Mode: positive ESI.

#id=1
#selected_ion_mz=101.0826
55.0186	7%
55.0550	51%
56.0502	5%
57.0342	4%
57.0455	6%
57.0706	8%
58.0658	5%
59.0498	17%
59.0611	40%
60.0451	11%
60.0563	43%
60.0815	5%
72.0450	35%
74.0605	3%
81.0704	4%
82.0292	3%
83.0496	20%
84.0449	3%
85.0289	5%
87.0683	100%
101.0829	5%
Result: Best ion formula, uncertain: C3H9N4+. This spectrum alone may not be enough to confirm it. Some main peaks are unassigned, so the spectrum may be mixed. Retention time: 0.1 min.

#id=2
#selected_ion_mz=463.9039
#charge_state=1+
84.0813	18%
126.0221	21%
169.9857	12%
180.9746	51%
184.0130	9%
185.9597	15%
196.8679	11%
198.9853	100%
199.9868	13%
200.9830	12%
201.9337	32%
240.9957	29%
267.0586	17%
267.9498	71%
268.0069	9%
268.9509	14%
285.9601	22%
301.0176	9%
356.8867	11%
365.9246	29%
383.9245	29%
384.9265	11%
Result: Reads as inorganic or metal-containing ion. Retention time: 0.4 min.

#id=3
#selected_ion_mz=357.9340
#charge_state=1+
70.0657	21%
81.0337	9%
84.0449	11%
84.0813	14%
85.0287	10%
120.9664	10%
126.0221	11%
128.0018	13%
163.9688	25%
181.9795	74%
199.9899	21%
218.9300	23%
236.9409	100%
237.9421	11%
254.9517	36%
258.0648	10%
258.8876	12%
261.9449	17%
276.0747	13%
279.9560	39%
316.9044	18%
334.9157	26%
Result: Reads as inorganic or metal-containing ion. Retention time: 0.7 min.

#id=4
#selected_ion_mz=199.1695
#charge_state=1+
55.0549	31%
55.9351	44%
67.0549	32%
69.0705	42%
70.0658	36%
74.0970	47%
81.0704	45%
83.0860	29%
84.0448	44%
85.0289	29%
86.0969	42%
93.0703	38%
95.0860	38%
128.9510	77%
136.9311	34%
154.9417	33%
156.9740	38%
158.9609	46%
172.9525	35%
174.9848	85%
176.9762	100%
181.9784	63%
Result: Small ions: 95.0860 C7H11+, 85.0289 C4H5O2+, 83.0860 C6H11+, 81.0704 C6H9+, 69.0705 C5H9+, 67.0549 C5H7+, 55.0549 C4H7+. Retention time: 0.8 min.

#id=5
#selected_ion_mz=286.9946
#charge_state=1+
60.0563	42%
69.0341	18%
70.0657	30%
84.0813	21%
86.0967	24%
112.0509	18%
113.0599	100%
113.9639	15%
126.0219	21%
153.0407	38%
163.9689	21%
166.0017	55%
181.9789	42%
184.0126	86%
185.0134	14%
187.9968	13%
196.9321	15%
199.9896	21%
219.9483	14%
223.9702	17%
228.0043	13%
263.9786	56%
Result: Small ions: 86.0967 C5H12N+, 84.0813 C5H10N+, 70.0657 C4H8N+, 69.0341 C4H5O+. Commonly read as 86.0967 (leucine or isoleucine immonium), 84.0813 (lysine or pipecolate immonium), 70.0657 (proline immonium), though other structures fit. Retention time: 1.0 min.

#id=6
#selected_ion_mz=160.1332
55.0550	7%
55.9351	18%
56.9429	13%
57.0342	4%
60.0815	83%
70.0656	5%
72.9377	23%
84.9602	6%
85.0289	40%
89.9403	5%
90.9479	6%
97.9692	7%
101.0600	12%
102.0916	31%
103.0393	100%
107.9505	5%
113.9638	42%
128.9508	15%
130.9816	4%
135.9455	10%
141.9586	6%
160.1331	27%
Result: Composition C8H18NO2+; not identified further. Some main peaks are unassigned, so the spectrum may be mixed. Retention time: 1.1 min.

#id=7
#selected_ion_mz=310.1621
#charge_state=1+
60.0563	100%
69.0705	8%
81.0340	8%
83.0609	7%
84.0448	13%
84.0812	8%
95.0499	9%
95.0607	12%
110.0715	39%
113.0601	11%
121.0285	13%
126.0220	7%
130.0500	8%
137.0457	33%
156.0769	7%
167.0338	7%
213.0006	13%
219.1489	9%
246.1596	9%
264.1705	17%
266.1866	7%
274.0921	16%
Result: Small ions: 130.0500 C5H8NO3+, 113.0601 C6H9O2+, 110.0715 C5H8N3+, 95.0607 C5H7N2+, 95.0499 C6H7O+, 84.0812 C5H10N+, 84.0448 C4H6NO+, 83.0609 C4H7N2+, 81.0340 C5H5O+, 69.0705 C5H9+. Commonly read as 110.0715 (histidine immonium), though other structures fit. Retention time: 1.1 min.

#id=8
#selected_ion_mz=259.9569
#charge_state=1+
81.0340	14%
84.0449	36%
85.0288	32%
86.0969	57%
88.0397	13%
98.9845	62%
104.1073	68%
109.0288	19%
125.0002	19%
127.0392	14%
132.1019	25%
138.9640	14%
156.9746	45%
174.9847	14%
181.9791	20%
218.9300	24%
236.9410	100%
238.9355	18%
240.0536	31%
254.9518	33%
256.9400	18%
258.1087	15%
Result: Unknown. Retention time: 1.2 min.

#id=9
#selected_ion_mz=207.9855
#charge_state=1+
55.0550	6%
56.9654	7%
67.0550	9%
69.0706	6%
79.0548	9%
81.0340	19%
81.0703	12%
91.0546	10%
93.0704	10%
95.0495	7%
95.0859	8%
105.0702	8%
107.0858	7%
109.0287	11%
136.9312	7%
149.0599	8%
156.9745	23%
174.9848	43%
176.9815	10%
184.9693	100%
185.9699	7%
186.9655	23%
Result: No confident match or formula. Retention time: 1.7 min.

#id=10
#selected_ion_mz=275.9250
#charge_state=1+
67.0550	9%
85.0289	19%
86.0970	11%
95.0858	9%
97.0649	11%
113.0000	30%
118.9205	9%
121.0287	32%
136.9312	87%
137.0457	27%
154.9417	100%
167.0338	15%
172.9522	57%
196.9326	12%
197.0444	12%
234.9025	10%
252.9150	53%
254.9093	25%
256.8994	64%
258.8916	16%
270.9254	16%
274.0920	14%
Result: Small ions: 67.0550 C5H7+. Retention time: 1.8 min.

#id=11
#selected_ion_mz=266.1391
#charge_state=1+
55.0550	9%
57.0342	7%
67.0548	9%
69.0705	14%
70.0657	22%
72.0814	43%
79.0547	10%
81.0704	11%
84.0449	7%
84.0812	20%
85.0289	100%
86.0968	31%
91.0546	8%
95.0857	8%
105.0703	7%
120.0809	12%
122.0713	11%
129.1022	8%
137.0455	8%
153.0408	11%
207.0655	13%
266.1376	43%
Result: Best ion formula, uncertain: C14H20NO4+. This spectrum alone may not be enough to confirm it. Retention time: 2.1 min.
Assigned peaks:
- 55.0550 C4H7+
- 57.0342 C3H5O+
- 67.0548 C5H7+ (C9H13NO4 lost)
- 69.0705 C5H9+ (C9H11NO4 lost)
- 70.0657 C4H8N+ (C10H12O4 lost)
- 72.0814 C4H10N+ (C10H10O4 lost)
- 79.0547 C6H7+ (C8H13NO4 lost)
- 81.0704 C6H9+ (C8H11NO4 lost)
- 84.0449 C4H6NO+ (C10H14O3 lost)
- 84.0812 C5H10N+ (C9H10O4 lost)
- 85.0289 C4H5O2+ (C10H15NO2 lost)
- 86.0968 C5H12N+ (C9H8O4 lost)
- 91.0546 C7H7+ (C7H13NO4 lost)
- 95.0857 C7H11+ (C7H9NO4 lost)
- 105.0703 C8H9+ (C6H11NO4 lost)
- 120.0809 C8H10N+ (C6H10O4 lost)
- 207.0655 C11H11O4+ (C3H9N lost)
- 266.1376 C14H20NO4+ (precursor)

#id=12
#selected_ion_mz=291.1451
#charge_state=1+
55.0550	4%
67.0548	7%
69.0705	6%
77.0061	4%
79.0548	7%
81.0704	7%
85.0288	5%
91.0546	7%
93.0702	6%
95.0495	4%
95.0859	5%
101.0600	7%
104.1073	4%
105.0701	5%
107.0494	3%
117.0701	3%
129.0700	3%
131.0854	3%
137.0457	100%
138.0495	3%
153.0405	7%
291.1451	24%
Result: Ranked ion formulas (unconfirmed): C14H19N4O3+ (score 0.54, explains 93%). If right, neutral C14H18N4O3, [M+H]+. If C14H19N4O3+: fragments: 153.0405 C5H5N4O2+, 137.0457 C5H5N4O+, 105.0701 C8H9+, 101.0600 C5H9O2+, 95.0859 C7H11+, 95.0495 C6H7O+, 93.0702 C7H9+, 91.0546 C7H7+, 85.0288 C4H5O2+, 81.0704 C6H9+, 79.0548 C6H7+, 69.0705 C5H9+, 67.0548 C5H7+. Retention time: 2.5 min.

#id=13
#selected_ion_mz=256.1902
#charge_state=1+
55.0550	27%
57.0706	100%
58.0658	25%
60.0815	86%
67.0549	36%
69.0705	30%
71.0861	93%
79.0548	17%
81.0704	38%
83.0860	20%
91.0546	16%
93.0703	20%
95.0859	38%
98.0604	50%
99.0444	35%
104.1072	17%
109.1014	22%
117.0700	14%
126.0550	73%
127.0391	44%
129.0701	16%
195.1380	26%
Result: Likely formula C14H25NO3 ([M+H]+, ion C14H26NO3+). Retention time: 2.8 min.
Assigned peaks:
- 55.0550 C4H7+
- 57.0706 C4H9+ (C10H17NO3 lost)
- 58.0658 C3H8N+ (C11H18O3 lost)
- 60.0815 C3H10N+ (C11H16O3 lost)
- 67.0549 C5H7+ (C9H19NO3 lost)
- 69.0705 C5H9+ (C9H17NO3 lost)
- 71.0861 C5H11+ (C9H15NO3 lost)
- 79.0548 C6H7+ (C8H19NO3 lost)
- 81.0704 C6H9+ (C8H17NO3 lost)
- 83.0860 C6H11+ (C8H15NO3 lost)
- 91.0546 C7H7+ (C7H19NO3 lost)
- 93.0703 C7H9+ (C7H17NO3 lost)
- 95.0859 C7H11+ (C7H15NO3 lost)
- 98.0604 C5H8NO+ (C9H18O2 lost)
- 99.0444 C5H7O2+ (C9H19NO lost)
- 104.1072 C5H14NO+ (C9H12O2 lost)
- 109.1014 C8H13+ (C6H13NO3 lost)
- 117.0700 C9H9+ (C5H17NO3 lost)
- 126.0550 C6H8NO2+ (C8H18O lost)
- 127.0391 C6H7O3+ (C8H19N lost)
- 129.0701 C10H9+ (C4H17NO3 lost)
- 195.1380 C12H19O2+ (C2H7NO lost)

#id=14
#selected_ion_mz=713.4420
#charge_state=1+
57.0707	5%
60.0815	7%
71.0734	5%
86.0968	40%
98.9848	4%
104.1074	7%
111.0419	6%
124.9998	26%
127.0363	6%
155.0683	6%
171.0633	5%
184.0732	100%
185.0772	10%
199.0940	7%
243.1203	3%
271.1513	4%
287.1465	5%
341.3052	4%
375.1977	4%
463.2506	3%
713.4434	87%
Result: Small ions: 104.1074 C5H14NO+, 86.0968 C5H12N+, 60.0815 C3H10N+. Retention time: 2.9 min.

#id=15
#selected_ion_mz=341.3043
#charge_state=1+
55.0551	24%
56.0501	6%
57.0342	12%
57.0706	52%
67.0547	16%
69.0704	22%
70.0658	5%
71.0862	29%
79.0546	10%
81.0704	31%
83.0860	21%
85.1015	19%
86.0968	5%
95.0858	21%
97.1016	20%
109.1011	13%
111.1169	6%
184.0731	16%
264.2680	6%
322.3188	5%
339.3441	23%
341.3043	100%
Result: Small ions: 111.1169 C8H15+, 109.1011 C8H13+, 97.1016 C7H13+, 95.0858 C7H11+, 86.0968 C5H12N+, 85.1015 C6H13+, 83.0860 C6H11+, 81.0704 C6H9+, 79.0546 C6H7+, 71.0862 C5H11+, 70.0658 C4H8N+, 69.0704 C5H9+, 67.0547 C5H7+, 57.0706 C4H9+, 57.0342 C3H5O+, 56.0501 C3H6N+, 55.0551 C4H7+. Retention time: 4.6 min.

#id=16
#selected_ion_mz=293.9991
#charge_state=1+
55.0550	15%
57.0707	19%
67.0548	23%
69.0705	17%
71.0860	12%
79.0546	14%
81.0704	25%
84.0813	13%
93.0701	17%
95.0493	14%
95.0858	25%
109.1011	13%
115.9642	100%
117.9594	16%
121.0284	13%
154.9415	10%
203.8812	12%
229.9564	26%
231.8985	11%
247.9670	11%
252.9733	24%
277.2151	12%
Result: Small ions: 93.0701 C7H9+, 84.0813 C5H10N+, 81.0704 C6H9+, 79.0546 C6H7+, 71.0860 C5H11+, 69.0705 C5H9+, 67.0548 C5H7+, 57.0707 C4H9+, 55.0550 C4H7+. Retention time: 5.8 min.

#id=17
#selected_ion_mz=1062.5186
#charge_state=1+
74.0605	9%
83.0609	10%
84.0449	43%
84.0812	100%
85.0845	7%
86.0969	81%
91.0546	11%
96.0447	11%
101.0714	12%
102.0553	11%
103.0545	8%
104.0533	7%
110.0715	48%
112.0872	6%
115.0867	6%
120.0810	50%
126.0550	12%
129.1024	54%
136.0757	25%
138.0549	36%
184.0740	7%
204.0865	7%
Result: Small ions: 120.0810 C8H10N+, 115.0867 C5H11N2O+, 112.0872 C5H10N3+, 110.0715 C5H8N3+, 103.0545 C8H7+, 102.0553 C4H8NO2+, 101.0714 C4H9N2O+, 96.0447 C5H6NO+, 91.0546 C7H7+, 86.0969 C5H12N+, 84.0812 C5H10N+, 84.0449 C4H6NO+, 83.0609 C4H7N2+, 74.0605 C3H8NO+. Commonly read as 120.0810 (phenylalanine immonium), 110.0715 (histidine immonium), 84.0812 (lysine or pipecolate immonium), though other structures fit. Retention time: 5.9 min.

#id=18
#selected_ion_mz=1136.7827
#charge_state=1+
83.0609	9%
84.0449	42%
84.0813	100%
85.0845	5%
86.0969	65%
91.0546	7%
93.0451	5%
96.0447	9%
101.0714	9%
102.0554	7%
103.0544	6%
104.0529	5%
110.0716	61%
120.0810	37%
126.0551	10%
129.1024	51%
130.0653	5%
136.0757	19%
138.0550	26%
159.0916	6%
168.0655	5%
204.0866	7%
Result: Small ions: 159.0916 C10H11N2+, 130.0653 C9H8N+, 120.0810 C8H10N+, 110.0716 C5H8N3+, 103.0544 C8H7+, 102.0554 C4H8NO2+, 101.0714 C4H9N2O+, 96.0447 C5H6NO+, 93.0451 C5H5N2+, 91.0546 C7H7+, 86.0969 C5H12N+, 84.0813 C5H10N+, 84.0449 C4H6NO+, 83.0609 C4H7N2+. Commonly read as 120.0810 (phenylalanine immonium), 110.0716 (histidine immonium), 84.0813 (lysine or pipecolate immonium), though other structures fit. Retention time: 6.0 min.

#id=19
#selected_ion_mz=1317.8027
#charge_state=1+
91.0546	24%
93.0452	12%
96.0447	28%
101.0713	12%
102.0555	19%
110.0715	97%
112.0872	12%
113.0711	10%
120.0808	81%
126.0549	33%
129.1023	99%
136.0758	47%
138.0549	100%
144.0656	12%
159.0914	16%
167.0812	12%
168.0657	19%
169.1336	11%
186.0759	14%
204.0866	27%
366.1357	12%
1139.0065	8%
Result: Small ions: 159.0914 C10H11N2+, 144.0656 C6H10NO3+, 120.0808 C8H10N+, 113.0711 C5H9N2O+, 112.0872 C5H10N3+, 110.0715 C5H8N3+, 102.0555 C4H8NO2+, 101.0713 C4H9N2O+, 96.0447 C5H6NO+, 93.0452 C5H5N2+, 91.0546 C7H7+. Commonly read as 159.0914 (tryptophan immonium), 120.0808 (phenylalanine immonium), 110.0715 (histidine immonium), though other structures fit. Retention time: 6.0 min.

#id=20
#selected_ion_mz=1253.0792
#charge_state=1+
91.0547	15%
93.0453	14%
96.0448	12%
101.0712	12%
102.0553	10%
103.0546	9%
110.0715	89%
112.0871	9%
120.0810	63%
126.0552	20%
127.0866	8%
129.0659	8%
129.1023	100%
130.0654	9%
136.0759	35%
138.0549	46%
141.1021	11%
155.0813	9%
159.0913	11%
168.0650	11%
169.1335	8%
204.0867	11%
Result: Small ions: 159.0913 C10H11N2+, 130.0654 C9H8N+, 129.0659 C5H9N2O2+, 120.0810 C8H10N+, 112.0871 C5H10N3+, 110.0715 C5H8N3+, 103.0546 C8H7+, 102.0553 C4H8NO2+, 101.0712 C4H9N2O+, 96.0448 C5H6NO+, 93.0453 C5H5N2+, 91.0547 C7H7+. Commonly read as 120.0810 (phenylalanine immonium), 110.0715 (histidine immonium), though other structures fit. Retention time: 6.0 min.

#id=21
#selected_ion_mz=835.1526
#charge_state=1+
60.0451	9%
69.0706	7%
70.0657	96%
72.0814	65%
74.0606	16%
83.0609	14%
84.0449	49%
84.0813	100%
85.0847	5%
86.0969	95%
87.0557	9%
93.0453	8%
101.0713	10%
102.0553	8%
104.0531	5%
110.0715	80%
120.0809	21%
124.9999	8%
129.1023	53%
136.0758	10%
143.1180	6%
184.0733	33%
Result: Small ions: 120.0809 C8H10N+, 110.0715 C5H8N3+, 102.0553 C4H8NO2+, 101.0713 C4H9N2O+, 93.0453 C5H5N2+, 87.0557 C3H7N2O+, 86.0969 C5H12N+, 84.0813 C5H10N+, 84.0449 C4H6NO+, 83.0609 C4H7N2+, 74.0606 C3H8NO+, 72.0814 C4H10N+, 70.0657 C4H8N+, 69.0706 C5H9+, 60.0451 C2H6NO+. Commonly read as 120.0809 (phenylalanine immonium), 110.0715 (histidine immonium), 84.0813 (lysine or pipecolate immonium), though other structures fit. Retention time: 6.0 min.

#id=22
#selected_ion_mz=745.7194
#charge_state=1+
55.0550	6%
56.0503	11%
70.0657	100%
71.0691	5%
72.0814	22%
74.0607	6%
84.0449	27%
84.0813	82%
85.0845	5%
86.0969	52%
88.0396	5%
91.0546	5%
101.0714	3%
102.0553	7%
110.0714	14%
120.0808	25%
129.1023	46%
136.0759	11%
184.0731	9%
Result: Small ions: 120.0808 C8H10N+, 110.0714 C5H8N3+, 102.0553 C4H8NO2+, 91.0546 C7H7+, 88.0396 C3H6NO2+, 86.0969 C5H12N+, 84.0813 C5H10N+, 84.0449 C4H6NO+, 74.0607 C3H8NO+, 72.0814 C4H10N+, 70.0657 C4H8N+, 56.0503 C3H6N+, 55.0550 C4H7+. Commonly read as 120.0808 (phenylalanine immonium), 84.0813 (lysine or pipecolate immonium), 84.0449 (glutamate or glutamine fragment), though other structures fit. Ranked ion formulas (unconfirmed): C48H93N2O3+ (score 0.12, explains 86%). Retention time: 6.1 min.

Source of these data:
Organism: Mus musculus
Acquired on: Q Exactive
Sample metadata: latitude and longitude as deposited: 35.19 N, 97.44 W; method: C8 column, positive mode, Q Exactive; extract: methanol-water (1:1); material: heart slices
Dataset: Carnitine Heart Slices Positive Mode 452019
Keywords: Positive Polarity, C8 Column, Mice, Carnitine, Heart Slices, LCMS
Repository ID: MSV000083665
